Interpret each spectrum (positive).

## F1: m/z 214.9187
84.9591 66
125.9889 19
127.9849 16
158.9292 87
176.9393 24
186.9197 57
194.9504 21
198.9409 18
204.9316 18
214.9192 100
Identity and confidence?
Reads as inorganic or metal-containing ion. Estimated probability 0.80. Observed at 0.2 min.

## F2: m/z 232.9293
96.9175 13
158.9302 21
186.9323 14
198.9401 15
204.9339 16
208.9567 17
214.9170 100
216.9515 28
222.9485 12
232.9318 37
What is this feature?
Reads as inorganic or metal-containing ion. A better scan would help confirm this. Estimated probability 0.78. Observed at 0.2 min.

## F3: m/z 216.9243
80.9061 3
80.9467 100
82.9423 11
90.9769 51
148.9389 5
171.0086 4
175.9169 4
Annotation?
Likely salt cluster ion: C2O2ClF3Na3+. Estimated probability 0.97. Observed at 0.2 min.

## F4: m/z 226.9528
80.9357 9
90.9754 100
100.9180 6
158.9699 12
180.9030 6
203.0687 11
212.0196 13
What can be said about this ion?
Likely salt cluster ion: C3H3O6Na4+. A better scan would help confirm this. Estimated probability 0.95. Observed at 0.2 min.

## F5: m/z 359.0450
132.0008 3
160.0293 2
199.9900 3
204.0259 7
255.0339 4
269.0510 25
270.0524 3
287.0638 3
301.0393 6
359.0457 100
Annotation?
No confident formula. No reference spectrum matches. Observed at 0.3 min.

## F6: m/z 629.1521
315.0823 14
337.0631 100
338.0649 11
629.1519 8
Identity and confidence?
Candidate ion formulas, none certain: C30H29O15+ 0.38. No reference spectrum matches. Observed at 0.3 min.

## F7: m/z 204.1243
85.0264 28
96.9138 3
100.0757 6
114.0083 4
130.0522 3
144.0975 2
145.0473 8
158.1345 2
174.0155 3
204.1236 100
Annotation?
Ion formula C9H18NO4+; adduct and structure open. Observed at 0.3 min.

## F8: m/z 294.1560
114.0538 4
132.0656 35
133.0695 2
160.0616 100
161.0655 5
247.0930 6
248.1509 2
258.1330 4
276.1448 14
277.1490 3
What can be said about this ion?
Neutral losses: H2O to 276.1448. Assigned ions: 276.1448 C12H22NO6+, 258.1330 C12H20NO5+, 160.0616 C6H10NO4+, 132.0656 C5H10NO3+. Ion C12H24NO7+, likely [M+H]+ of C12H23NO7; structure open. Estimated probability 0.77. Observed at 0.4 min.

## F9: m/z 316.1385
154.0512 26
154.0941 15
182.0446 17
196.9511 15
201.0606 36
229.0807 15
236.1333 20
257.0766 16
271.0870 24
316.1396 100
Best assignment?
Ion formula probably C12H23NNaO7+. A better scan would help confirm this. Observed at 0.4 min.

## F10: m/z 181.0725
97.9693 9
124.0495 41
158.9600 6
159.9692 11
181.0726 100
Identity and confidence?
Ion formula C7H9N4O2+; adduct and structure open. A better scan would help confirm this. Observed at 1.7 min.

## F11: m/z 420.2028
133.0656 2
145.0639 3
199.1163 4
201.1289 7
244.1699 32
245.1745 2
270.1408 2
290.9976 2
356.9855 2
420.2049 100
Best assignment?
Neutral losses: C6H8O6 to 244.1699. [M+H]+ of C22H29NO7; a weak lead is O=C(O)C1OC(Oc2ccc3c(c2)C24CCCCC2C(C3)NCC4)C(O)C(O)C1O or something close to it. A better scan would help confirm this. Estimated probability 0.60. Observed at 2.2 min.
Possible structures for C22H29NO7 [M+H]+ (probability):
  O=C(O)C1OC(Oc2ccc3c(c2)C24CCCCC2C(C3)NCC4)C(O)C(O)C1O: 0.60
  something else: 0.40

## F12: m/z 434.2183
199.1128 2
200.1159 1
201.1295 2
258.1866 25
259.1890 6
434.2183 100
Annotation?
Neutral losses: C6H8O6 to 258.1866. Fragment formulas: 258.1866 C17H24NO+, 201.1295 C14H17O+, 199.1128 C14H15O+. [M+H]+ of C23H31NO7; a weak lead is dextrorphan O-glucuronide, CN1CCC23CCCCC2C1Cc1ccc(OC2OC(C(=O)O)C(O)C(O)C2O)cc13 or something close to it. Class: Morphinans. Estimated probability 0.68. Observed at 2.2 min.
Possible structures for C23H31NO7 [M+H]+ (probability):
  dextrorphan O-glucuronide, CN1CCC23CCCCC2C1Cc1ccc(OC2OC(C(=O)O)C(O)C(O)C2O)cc13: 0.68
  C[N+]1(C2OC(C(=O)[O-])C(O)C(O)C2O)CCC23CCCCC2C1Cc1ccc(O)cc13 (in silico): 0.03
  something else: 0.29

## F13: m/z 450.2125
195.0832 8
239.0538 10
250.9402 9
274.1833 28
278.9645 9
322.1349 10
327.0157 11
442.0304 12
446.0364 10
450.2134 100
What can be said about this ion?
Ion formula probably C23H32NO8+. A better scan would help confirm this. Observed at 2.3 min.

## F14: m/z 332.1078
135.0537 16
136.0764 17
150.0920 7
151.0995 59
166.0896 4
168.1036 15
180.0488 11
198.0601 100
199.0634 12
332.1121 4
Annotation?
Main product ions: 198.0601 C9H12NO2S+, 180.0488 C9H10NOS+, 168.1036 C9H14NO2+, 150.0920 C9H12NO+, 136.0764 C8H10NO+. [M+H]+ of C16H17N3O3S, probably COc1c(C)cnc(CS(=O)c2nc3ccc(O)cc3[nH]2)c1C. Class: Benzimidazoles. Estimated probability 0.74. Observed at 2.4 min.
Possible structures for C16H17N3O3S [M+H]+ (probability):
  COc1c(C)cnc(CS(=O)c2nc3ccc(O)cc3[nH]2)c1C: 0.74
  COc1c(C)cnc(CS(=O)c2nc3c([nH]2)C=CCC3=O)c1C: 0.03
  something else: 0.23

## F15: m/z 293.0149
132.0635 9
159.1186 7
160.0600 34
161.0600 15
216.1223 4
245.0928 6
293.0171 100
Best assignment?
[M+Na]+ of C9H10N4O2S2, probably sulfamethizole, Cc1nnc(NS(=O)(=O)c2ccc(N)cc2)s1. Class: Benzene and substituted derivatives. Another ion of the same compound would help confirm this. Estimated probability 0.87. Observed at 2.5 min.

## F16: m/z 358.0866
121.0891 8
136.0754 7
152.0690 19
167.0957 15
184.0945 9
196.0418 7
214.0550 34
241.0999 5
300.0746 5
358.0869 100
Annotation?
Fragments: 241.0999 C14H13N2O2+, 214.0550 C9H12NO3S+, 136.0754 C8H10NO+. Ion formula probably C17H16N3O4S+. Estimated probability 0.66. Observed at 2.6 min.

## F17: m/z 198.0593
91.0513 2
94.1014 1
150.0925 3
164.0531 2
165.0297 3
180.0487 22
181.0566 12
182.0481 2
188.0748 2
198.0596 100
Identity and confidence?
Neutral losses: H2O to 180.0487. Main product ions: 180.0487 C9H10NOS+, 150.0925 C9H12NO+. Ion C9H12NO2S+, likely [M+H]+ of C9H11NO2S; structure open. Estimated probability 0.82. Observed at 2.7 min.

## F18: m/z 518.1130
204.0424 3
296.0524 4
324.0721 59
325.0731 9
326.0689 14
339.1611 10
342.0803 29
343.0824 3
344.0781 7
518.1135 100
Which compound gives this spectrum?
Neutral losses: C6H8O6 to 342.0803. [M+H]+ of C24H21ClFN3O7; a weak lead is 1-hydroxymidazolam beta-glucuronide, O=C(O)C1OC(OCc2ncc3n2-c2ccc(Cl)cc2C(c2ccccc2F)=NC3)C(O)C(O)C1O or something close to it. Class: Benzodiazepines. Estimated probability 0.64. Observed at 2.7 min.
Possible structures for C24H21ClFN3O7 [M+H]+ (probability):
  1-hydroxymidazolam beta-glucuronide, O=C(O)C1OC(OCc2ncc3n2-c2ccc(Cl)cc2C(c2ccccc2F)=NC3)C(O)C(O)C1O: 0.64
  4-hydroxymidazolam beta-glucuronide, Cc1ncc2n1-c1ccc(Cl)cc1C(c1ccccc1F)=NC2OC1OC(C(=O)O)C(O)C(O)C1O: 0.05
  something else: 0.31

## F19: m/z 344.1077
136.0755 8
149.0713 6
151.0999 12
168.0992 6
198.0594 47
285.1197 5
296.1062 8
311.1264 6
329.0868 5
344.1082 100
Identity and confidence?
Neutral losses: CH4S to 296.1062. Candidate ion formulas, none certain: C15H17F3N3OS+ 0.63. Top candidate: [M+H]+ of C15H16F3N3OS. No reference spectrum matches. Observed at 2.7 min.

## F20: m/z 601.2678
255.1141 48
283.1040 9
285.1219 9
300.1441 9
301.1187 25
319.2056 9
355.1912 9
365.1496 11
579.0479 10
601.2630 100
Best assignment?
Ion formula probably C33H37N4O7+. A better scan would help confirm this. Estimated probability 0.72. Observed at 2.8 min.

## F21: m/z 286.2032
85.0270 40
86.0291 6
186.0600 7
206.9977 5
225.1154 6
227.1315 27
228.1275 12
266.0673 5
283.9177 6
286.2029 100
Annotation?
Ion formula C15H28NO4+; adduct and structure open. Observed at 2.8 min.

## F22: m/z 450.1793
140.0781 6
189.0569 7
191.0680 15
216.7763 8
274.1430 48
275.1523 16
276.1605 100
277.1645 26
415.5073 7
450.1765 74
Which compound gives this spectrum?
Main product ions: 276.1605 C16H22NO3+, 274.1430 C16H20NO3+, 189.0569 C11H9O3+. Ion C22H28NO9+, likely [M+H]+ of C22H27NO9; structure open. Estimated probability 0.74. Observed at 2.8 min.
Possible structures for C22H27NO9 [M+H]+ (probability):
  O=C(O)C1OC(Oc2cc(C=CC=CC(=O)N3CCCCC3)ccc2O)C(O)C(O)C1O: 0.28
  O=C(O)C1OC(Oc2ccc(C=CC=CC(=O)N3CCCCC3)cc2O)C(O)C(O)C1O (in silico): 0.09
  something else: 0.63

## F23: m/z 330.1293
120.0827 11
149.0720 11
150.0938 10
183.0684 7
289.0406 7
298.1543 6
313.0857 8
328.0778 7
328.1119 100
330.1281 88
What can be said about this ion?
Ion formula probably C17H20N3O2S+. Observed at 2.8 min.

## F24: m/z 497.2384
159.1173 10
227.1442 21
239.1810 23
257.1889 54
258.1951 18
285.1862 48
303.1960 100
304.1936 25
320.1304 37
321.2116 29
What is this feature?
Ion formula probably C25H37O10+. Estimated probability 0.53. Observed at 2.8 min.

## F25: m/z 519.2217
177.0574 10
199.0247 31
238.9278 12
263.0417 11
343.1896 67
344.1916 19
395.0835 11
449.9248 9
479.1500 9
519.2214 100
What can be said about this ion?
Neutral losses: C6H8O6 to 343.1896. Assigned ions: 263.0417 C9H11O9+, 199.0247 C8H7O6+. Ion formula probably C25H36NaO10+. Estimated probability 0.56. Observed at 2.9 min.

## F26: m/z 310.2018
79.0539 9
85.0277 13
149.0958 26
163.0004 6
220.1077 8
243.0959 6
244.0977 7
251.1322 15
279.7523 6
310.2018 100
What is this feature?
Ion formula probably C17H28NO4+. Observed at 3.0 min.

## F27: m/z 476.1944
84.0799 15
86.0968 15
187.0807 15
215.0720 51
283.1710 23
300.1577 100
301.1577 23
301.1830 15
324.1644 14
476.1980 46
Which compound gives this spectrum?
By mass alone: 86.0968 C5H12N+, 84.0799 C5H10N+. Often a marker: 86.0968 (leucine or isoleucine immonium); isomers are possible. Candidate ion formulas, none certain: C24H30NO9+ 0.40. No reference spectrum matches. Observed at 3.1 min.

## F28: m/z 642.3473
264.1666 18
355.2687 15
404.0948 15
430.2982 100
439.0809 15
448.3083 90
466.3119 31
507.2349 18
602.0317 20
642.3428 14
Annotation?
Neutral losses: C6H8O6 to 466.3119. Ion formula probably C32H52NO12+. A better scan would help confirm this. Estimated probability 0.71. Observed at 3.1 min.
Possible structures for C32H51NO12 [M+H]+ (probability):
  CC(CCC(=O)NCC(=O)O)C1CCC2C3C(O)CC4CC(OC5OC(C(=O)O)C(O)C(O)C5O)CCC4(C)C3CC(O)C12C: 0.24
  CC(CCC(=O)NCC(=O)O)C1CCC2C3CCC4CC(OC5OC(C(=O)O)C(O)C(O)C5O)CC(O)C4(C)C3CC(O)C12C: 0.04
  something else: 0.72

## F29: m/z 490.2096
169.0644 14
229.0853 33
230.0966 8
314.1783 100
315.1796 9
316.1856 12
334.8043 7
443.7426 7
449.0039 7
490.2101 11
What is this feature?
Neutral losses: C6H8O6 to 314.1783. Ion C25H32NO9+, likely [M+H]+ of C25H31NO9; structure open. Class: Organooxygen compounds. A better scan would help confirm this. Estimated probability 0.81. Observed at 3.2 min.
Possible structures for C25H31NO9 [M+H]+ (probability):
  COc1cc(C=CC=CC=CC(=O)N2CCCCC2)ccc1OC1OC(C(=O)O)C(O)C(O)C1O (in silico): 0.10
  something else: 0.90

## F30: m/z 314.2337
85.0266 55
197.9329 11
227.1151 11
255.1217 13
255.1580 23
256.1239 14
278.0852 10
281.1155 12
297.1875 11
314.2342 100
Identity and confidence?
Neutral losses: C3H9N to 255.1580. Ion formula probably C17H32NO4+. Observed at 3.3 min.

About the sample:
Organism or sample type: Homo sapiens
Instrument: maXis
Preparation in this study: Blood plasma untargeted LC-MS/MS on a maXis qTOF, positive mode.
Material: blood plasma
Time: 120 min after dosing
Treatment: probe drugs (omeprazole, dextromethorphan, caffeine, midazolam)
Method: LC-MS/MS positive mode maXis
Clinical group: after antibiotics
Project: INN - Drug Metabolism Blood
Repository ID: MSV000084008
